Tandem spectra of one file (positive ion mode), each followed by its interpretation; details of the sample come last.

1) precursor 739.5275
[184.074, 4]; [313.273, 6] "C19H37O3+"; [314.275, 5]; [556.506, 21]; [597.485, 8]; [598.487, 100]; [680.495, 29]; [725.559, 4]; [732.559, 4]
Identity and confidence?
Ion formula probably C42H76O8P+. This ion alone may not settle the call. Retention time: 366 s.

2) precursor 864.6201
[184.074, 11] "C9H12O4+•"; [806.564, 100]; [864.617, 19] "precursor"
Which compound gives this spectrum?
Ion formula probably C46H90NO11S+. Retention time: 374 s.

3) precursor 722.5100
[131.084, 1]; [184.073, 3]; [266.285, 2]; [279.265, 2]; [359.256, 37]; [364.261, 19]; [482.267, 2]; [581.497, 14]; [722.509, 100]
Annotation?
The ion is C41H73NO7P+. Retention time: 386 s.

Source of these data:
Sample origin: Homo sapiens
Study design: Plasma from patients with treatment-resistant depression undergoing electroconvulsive therapy was profiled by untargeted LC-MS. Samples were taken before the first ECT treatment and about 3 weeks later, before the tenth treatment, to look for biomarkers of treatment response.
Clinical group: treatment-resistant depression
Method: QTOF positive mode
Treatment: electroconvulsive therapy
Material: blood plasma
Time: baseline before first ECT
Project: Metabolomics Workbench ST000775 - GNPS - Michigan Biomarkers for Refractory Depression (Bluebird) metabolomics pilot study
Tags: Metabolomics Workbench, ST000775, MS analysis
